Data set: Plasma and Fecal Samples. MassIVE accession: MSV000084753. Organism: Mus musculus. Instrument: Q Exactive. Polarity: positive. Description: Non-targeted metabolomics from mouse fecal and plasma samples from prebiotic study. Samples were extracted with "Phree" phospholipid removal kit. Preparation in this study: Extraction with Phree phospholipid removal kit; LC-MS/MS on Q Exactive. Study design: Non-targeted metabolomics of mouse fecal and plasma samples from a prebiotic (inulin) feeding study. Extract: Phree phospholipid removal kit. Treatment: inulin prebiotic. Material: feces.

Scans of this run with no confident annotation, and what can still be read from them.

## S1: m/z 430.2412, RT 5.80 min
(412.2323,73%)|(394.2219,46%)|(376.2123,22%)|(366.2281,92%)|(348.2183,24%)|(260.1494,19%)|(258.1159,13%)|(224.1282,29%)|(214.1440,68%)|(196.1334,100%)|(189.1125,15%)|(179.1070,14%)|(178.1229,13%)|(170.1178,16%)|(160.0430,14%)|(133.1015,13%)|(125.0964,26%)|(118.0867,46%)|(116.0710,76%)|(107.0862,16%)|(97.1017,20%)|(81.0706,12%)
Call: Ion C21H36NO8+, likely [M+H]+ of C21H35NO8; structure open. Confidence 0.82.
Peaks:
- m/z 81.0706 C6H9+
- m/z 97.1017 C7H13+
- m/z 107.0862 C8H11+
- m/z 116.0710 C5H10NO2+
- m/z 118.0867 C5H12NO2+
- m/z 125.0964 C8H13O+
- m/z 133.1015 C10H13+
- m/z 170.1178 C9H16NO2+
- m/z 178.1229 C11H16NO+
- m/z 179.1070 C11H15O2+
- m/z 189.1125 C9H17O4+
- m/z 196.1334 C11H18NO2+
- m/z 214.1440 C11H20NO3+
- m/z 224.1282 C12H18NO3+
- m/z 260.1494 C12H22NO5+
- m/z 348.2183 C20H30NO4+ (loss of CH6O4)
- m/z 366.2281 C20H32NO5+ (loss of CH2O2 + H2O)
- m/z 376.2123 C21H30NO5+ (loss of 3 H2O)
- m/z 394.2219 C21H32NO6+ (loss of 2 H2O)
- m/z 412.2323 C21H34NO7+ (loss of H2O)

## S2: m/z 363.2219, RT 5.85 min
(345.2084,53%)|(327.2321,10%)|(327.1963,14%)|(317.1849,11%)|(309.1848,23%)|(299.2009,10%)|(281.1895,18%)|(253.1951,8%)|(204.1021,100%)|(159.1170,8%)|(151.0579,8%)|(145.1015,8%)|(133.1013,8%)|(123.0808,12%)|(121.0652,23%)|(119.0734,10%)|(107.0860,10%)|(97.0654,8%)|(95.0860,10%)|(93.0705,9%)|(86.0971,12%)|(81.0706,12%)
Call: Low-mass fragments fit 159.1170 C12H15+, 145.1015 C11H13+, 133.1013 C10H13+, 123.0808 C8H11O+, 121.0652 C8H9O+, 107.0860 C8H11+, 97.0654 C6H9O+, 95.0860 C7H11+, 93.0705 C7H9+, 86.0971 C5H12N+, 81.0706 C6H9+.

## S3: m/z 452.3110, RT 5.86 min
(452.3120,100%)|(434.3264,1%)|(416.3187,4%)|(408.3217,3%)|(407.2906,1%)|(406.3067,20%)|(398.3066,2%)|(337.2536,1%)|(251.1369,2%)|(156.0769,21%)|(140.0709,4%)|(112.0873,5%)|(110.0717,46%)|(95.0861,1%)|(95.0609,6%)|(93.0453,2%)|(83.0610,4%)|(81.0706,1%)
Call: Ion C24H42N3O5+, likely [M+H]+ of C24H41N3O5; structure open. Class: Carboxylic acids and derivatives. Confidence 0.89.
Candidates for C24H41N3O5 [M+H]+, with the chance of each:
- O=C(O)CCCCCCCCCCCCCCCCC(=O)NC(Cc1cnc[nH]1)C(=O)O (in silico), p=9%
- O=C(CCCCCCCC1OC1CCCCCCCCO)NC(Cc1cnc[nH]1)C(=O)O (in silico), p=5%
- not listed, p=86%
Peaks:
- m/z 83.0610 C4H7N2+
- m/z 95.0609 C5H7N2+
- m/z 110.0717 C5H8N3+
- m/z 112.0873 C5H10N3+
- m/z 140.0709 C7H10NO2+
- m/z 156.0769 C6H10N3O2+
- m/z 406.3067 C23H40N3O3+ (loss of CH2O2)
- m/z 408.3217 C23H42N3O3+ (loss of CO2)
- m/z 452.3120 C24H42N3O5+ precursor

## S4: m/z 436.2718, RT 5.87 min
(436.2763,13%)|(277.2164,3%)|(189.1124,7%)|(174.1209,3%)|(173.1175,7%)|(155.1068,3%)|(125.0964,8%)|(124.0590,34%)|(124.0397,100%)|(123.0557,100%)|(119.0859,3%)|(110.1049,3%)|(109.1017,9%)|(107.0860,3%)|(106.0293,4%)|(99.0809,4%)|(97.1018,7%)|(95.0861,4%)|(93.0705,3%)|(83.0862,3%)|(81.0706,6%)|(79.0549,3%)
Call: Low-mass fragments fit 125.0964 C8H13O+, 124.0397 C6H6NO2+, 123.0557 C6H7N2O+, 109.1017 C8H13+, 97.1018 C7H13+, 81.0706 C6H9+.

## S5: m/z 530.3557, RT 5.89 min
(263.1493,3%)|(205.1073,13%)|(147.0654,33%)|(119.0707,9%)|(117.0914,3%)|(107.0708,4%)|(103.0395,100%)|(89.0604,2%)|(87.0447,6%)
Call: Low-mass fragments fit 119.0707 C5H11O3+, 103.0395 C4H7O3+, 87.0447 C4H7O2+. Candidate ion formulas, none certain: C24H52NO11+ (score 0.09, explains 100%).

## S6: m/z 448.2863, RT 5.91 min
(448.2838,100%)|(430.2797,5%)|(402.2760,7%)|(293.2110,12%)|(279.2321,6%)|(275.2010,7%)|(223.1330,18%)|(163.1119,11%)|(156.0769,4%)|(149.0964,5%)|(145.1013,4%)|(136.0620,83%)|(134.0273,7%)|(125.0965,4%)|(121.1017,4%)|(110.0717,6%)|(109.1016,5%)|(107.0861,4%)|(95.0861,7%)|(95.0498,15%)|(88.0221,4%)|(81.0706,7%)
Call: Low-mass fragments fit 149.0964 C10H13O+, 136.0620 C5H6N5+, 109.1016 C8H13+, 95.0861 C7H11+, 95.0498 C6H7O+, 81.0706 C6H9+. Commonly read as 136.0620 (protonated adenine), though other structures fit.

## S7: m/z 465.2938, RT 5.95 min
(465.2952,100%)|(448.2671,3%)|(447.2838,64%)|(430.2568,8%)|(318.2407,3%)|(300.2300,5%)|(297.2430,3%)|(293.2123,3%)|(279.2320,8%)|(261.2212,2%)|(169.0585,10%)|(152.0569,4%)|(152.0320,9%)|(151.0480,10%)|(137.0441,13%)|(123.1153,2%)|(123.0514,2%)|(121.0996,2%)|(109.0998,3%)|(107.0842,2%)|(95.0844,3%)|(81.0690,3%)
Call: Mass differences fit H2O to 447.2838, H2O + NH3 to 430.2568. Candidate ion formulas, none certain: C23H42N2NaO6+ (score 0.28, explains 85%); C20H41N4O8+ (score 0.14, explains 80%).

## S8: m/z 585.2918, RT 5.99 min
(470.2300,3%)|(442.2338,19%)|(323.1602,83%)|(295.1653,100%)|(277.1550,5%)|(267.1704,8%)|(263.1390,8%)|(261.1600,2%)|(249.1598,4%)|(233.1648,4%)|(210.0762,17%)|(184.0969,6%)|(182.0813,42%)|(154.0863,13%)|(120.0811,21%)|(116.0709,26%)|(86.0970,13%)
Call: Ion C30H41N4O8+, likely [M+H]+ of C30H40N4O8; structure open. Confidence 0.76.
Peaks:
- m/z 86.0970 C5H12N+
- m/z 116.0709 C5H10NO2+
- m/z 120.0811 C8H10N+
- m/z 154.0863 C8H12NO2+
- m/z 182.0813 C9H12NO3+
- m/z 184.0969 C9H14NO3+
- m/z 210.0762 C10H12NO4+
- m/z 263.1390 C14H19N2O3+
- m/z 267.1704 C14H23N2O3+
- m/z 277.1550 C15H21N2O3+
- m/z 295.1653 C15H23N2O4+
- m/z 323.1602 C16H23N2O5+
- m/z 442.2338 C24H32N3O5+

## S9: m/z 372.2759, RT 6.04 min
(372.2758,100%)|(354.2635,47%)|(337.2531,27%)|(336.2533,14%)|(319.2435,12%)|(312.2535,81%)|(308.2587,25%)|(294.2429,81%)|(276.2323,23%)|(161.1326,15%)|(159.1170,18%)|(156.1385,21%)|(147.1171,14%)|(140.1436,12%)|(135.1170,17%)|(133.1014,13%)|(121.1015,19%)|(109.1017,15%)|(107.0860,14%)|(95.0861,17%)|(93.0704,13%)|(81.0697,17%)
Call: Tentative composition C20H38NO5+. Confidence 0.80.
Peaks:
- m/z 81.0697 C6H9+
- m/z 93.0704 C7H9+
- m/z 95.0861 C7H11+
- m/z 107.0860 C8H11+
- m/z 109.1017 C8H13+
- m/z 133.1014 C10H13+
- m/z 135.1170 C10H15+
- m/z 140.1436 C9H18N+
- m/z 147.1171 C11H15+
- m/z 156.1385 C9H18NO+
- m/z 159.1170 C12H15+
- m/z 161.1326 C12H17+
- m/z 276.2323 C18H30NO+ (loss of C2H8O4)
- m/z 294.2429 C18H32NO2+ (loss of C2H6O3)
- m/z 308.2587 C19H34NO2+ (loss of CH2O2 + H2O)
- m/z 312.2535 C18H34NO3+ (loss of C2H4O2)
- m/z 336.2533 C20H34NO3+ (loss of 2 H2O)
- m/z 354.2635 C20H36NO4+ (loss of H2O)
- m/z 372.2758 C20H38NO5+ precursor

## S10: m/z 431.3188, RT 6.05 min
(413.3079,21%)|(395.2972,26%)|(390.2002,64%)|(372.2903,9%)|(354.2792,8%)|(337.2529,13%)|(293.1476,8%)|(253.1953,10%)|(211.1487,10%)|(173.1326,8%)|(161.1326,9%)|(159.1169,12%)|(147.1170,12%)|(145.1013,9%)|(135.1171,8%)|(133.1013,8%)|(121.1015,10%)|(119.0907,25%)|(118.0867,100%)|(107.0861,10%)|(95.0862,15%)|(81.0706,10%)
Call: Mass differences fit H2O to 413.3079, 2 H2O to 395.2972. Low-mass fragments fit 173.1326 C13H17+, 161.1326 C12H17+, 159.1169 C12H15+, 147.1170 C11H15+, 145.1013 C11H13+, 135.1171 C10H15+, 133.1013 C10H13+, 118.0867 C5H12NO2+, 107.0861 C8H11+, 95.0862 C7H11+, 81.0706 C6H9+.

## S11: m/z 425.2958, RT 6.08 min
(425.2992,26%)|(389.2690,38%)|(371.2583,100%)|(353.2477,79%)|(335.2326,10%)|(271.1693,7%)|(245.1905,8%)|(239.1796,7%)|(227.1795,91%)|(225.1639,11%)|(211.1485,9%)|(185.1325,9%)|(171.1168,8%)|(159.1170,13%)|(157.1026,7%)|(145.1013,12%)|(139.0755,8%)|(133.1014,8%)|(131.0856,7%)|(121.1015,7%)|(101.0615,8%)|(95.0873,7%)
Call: Low-mass fragments fit 171.1168 C13H15+, 159.1170 C12H15+, 145.1013 C11H13+, 133.1014 C10H13+, 131.0856 C10H11+.

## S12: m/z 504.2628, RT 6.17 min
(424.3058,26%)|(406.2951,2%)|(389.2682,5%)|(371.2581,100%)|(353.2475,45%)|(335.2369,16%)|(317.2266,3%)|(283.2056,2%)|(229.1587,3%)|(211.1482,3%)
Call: Tentative composition C24H42NO8S+.

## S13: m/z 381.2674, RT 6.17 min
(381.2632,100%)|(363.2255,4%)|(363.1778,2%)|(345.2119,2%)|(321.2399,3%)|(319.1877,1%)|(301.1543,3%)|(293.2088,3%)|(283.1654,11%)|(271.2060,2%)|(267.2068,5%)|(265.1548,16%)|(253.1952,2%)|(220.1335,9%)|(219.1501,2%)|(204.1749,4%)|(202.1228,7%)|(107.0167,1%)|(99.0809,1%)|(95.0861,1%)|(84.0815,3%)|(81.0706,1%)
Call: Low-mass fragments fit 99.0809 C6H11O+, 95.0861 C7H11+, 84.0815 C5H10N+, 81.0706 C6H9+. Commonly read as 84.0815 (lysine or pipecolate immonium), though other structures fit.

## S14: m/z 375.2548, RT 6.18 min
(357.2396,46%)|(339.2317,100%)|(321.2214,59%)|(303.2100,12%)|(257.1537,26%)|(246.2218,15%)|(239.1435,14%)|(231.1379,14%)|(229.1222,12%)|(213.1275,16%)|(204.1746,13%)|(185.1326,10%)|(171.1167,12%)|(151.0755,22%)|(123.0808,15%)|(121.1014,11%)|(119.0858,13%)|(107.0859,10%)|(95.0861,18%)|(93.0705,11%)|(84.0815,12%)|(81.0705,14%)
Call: Low-mass fragments fit 171.1167 C13H15+, 123.0808 C8H11O+, 119.0858 C9H11+, 107.0859 C8H11+, 95.0861 C7H11+, 93.0705 C7H9+, 84.0815 C5H10N+, 81.0705 C6H9+.

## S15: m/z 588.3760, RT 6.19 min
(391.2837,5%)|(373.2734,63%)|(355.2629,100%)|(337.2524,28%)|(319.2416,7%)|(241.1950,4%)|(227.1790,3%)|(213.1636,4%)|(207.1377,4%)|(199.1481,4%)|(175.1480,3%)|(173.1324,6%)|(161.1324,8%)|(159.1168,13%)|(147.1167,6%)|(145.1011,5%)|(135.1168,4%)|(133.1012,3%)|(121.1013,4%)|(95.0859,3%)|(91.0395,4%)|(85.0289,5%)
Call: Ion C30H54NO10+, likely [M+NH4]+ of C30H50O10; structure open. Much of the strong signal is not assigned to this ion.

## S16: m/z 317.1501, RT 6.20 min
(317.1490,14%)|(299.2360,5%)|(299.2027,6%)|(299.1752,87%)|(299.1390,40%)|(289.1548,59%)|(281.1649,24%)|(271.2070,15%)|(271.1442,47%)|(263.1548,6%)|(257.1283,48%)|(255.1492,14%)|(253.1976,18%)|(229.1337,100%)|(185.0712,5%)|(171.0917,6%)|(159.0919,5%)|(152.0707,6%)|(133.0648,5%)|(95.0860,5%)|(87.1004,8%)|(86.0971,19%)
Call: Ion C17H21N2O4+, likely [M+H]+ of C17H20N2O4; structure open. Class: Tetrapyrroles and derivatives. Confidence 0.79.
Candidates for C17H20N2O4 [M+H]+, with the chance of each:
- CCC1=C(C)C(=O)NC1=Cc1[nH]c(C=O)c(CCC(=O)O)c1C (in silico), p=11%
- CCC1=C(C)C(=Cc2[nH]c(C=O)c(CCC(=O)O)c2C)NC1=O (in silico), p=5%
- not listed, p=84%
Peaks:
- m/z 86.0971 C5H12N+
- m/z 95.0860 C7H11+
- m/z 133.0648 C9H9O+
- m/z 152.0707 C8H10NO2+
- m/z 159.0919 C10H11N2+
- m/z 171.0917 C11H11N2+
- m/z 185.0712 C11H9N2O+
- m/z 229.1337 C14H17N2O+ (loss of C3H4O3)
- m/z 255.1492 C16H19N2O+ (loss of CH2O3)
- m/z 257.1283 C15H17N2O2+ (loss of C2H4O2)
- m/z 271.1442 C16H19N2O2+ (loss of CH2O2)
- m/z 289.1548 C16H21N2O3+ (loss of CO)
- m/z 299.1390 C17H19N2O3+ (loss of H2O)
- m/z 317.1490 C17H21N2O4+ precursor

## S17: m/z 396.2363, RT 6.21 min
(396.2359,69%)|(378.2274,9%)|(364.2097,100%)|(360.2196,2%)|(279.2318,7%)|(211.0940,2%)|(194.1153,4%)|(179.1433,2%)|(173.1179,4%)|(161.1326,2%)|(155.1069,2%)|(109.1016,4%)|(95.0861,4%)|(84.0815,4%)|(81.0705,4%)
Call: Ion C19H35NNaO6+, likely [M+Na]+ of C19H35NO6; structure open. Confidence 0.70.
Peaks:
- m/z 84.0815 C5H10N+
- m/z 95.0861 C7H11+
- m/z 173.1179 C9H17O3+
- m/z 279.2318 C18H31O2+
- m/z 364.2097 C18H31NNaO5+ (loss of CH4O)
- m/z 378.2274 C19H33NNaO5+ (loss of H2O)
- m/z 396.2359 C19H35NNaO6+ precursor

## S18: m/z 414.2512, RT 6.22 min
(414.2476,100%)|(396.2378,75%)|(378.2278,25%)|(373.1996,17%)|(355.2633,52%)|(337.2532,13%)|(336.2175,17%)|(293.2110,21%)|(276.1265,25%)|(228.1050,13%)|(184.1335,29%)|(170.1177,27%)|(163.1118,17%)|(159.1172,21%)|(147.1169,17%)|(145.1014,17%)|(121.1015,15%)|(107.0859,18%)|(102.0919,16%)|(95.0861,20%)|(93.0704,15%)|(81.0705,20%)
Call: Tentative composition C21H36NO7+. A better scan would help confirm this. Confidence 0.61.
Peaks:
- m/z 81.0705 C6H9+
- m/z 93.0704 C7H9+
- m/z 95.0861 C7H11+
- m/z 102.0919 C5H12NO+
- m/z 107.0859 C8H11+
- m/z 145.1014 C11H13+
- m/z 147.1169 C11H15+
- m/z 159.1172 C12H15+
- m/z 163.1118 C11H15O+
- m/z 170.1177 C9H16NO2+
- m/z 184.1335 C10H18NO2+
- m/z 293.2110 C18H29O3+
- m/z 336.2175 C19H30NO4+ (loss of C2H6O3)
- m/z 378.2278 C21H32NO5+ (loss of 2 H2O)
- m/z 396.2378 C21H34NO6+ (loss of H2O)
- m/z 414.2476 C21H36NO7+ precursor

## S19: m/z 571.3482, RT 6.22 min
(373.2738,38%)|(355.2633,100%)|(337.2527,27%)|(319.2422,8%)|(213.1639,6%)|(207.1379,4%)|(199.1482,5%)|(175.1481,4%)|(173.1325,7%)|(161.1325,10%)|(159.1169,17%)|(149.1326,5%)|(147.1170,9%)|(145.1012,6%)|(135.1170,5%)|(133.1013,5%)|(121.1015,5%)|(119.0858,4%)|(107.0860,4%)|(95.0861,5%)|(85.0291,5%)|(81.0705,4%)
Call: Ion C30H51O10+, likely [M+H]+ of C30H50O10; structure open. Much of the strong signal is not assigned to this ion.

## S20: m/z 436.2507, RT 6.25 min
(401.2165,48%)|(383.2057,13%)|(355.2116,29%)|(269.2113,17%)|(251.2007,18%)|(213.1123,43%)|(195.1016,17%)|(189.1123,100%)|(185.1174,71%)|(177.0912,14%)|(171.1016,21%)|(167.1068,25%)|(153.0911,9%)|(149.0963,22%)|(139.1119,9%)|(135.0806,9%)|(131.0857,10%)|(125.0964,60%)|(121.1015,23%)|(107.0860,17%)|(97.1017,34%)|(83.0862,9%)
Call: Low-mass fragments fit 135.0806 C9H11O+, 131.0857 C10H11+, 125.0964 C8H13O+, 107.0860 C8H11+, 97.1017 C7H13+, 83.0862 C6H11+. Candidate ion formulas, none certain: C24H38NO4S+ (score 0.27, explains 95%).

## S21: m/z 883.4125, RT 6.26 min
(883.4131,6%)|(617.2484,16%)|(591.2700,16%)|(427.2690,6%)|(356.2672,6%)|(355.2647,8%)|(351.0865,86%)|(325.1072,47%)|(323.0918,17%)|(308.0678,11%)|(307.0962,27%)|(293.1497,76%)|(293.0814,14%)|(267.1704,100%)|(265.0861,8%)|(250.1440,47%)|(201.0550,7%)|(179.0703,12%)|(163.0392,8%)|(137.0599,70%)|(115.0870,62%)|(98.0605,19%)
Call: Tentative composition C48H59N4O12+. Confidence 0.63.
Peaks:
- m/z 98.0605 C5H8NO+
- m/z 115.0870 C5H11N2O+
- m/z 137.0599 C8H9O2+
- m/z 163.0392 C9H7O3+
- m/z 179.0703 C10H11O3+
- m/z 201.0550 C12H9O3+
- m/z 250.1440 C14H20NO3+
- m/z 265.0861 C17H13O3+
- m/z 267.1704 C14H23N2O3+
- m/z 293.1497 C15H21N2O4+
- m/z 307.0962 C19H15O4+
- m/z 308.0678 C16H10N3O4+
- m/z 323.0918 C19H15O5+
- m/z 325.1072 C19H17O5+
- m/z 351.0865 C20H15O6+
- m/z 355.2647 C24H35O2+
- m/z 427.2690 C23H39O7+
- m/z 883.4131 C48H59N4O12+ precursor

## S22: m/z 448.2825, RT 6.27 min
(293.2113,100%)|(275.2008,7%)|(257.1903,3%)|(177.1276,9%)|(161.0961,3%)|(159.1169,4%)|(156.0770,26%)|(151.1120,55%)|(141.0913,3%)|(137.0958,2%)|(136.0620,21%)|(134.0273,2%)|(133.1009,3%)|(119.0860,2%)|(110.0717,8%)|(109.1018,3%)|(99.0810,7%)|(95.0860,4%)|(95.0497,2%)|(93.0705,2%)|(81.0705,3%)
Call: Low-mass fragments fit 156.0770 C6H10N3O2+, 151.1120 C10H15O+, 136.0620 C5H6N5+, 99.0810 C6H11O+. Commonly read as 136.0620 (protonated adenine), though other structures fit.
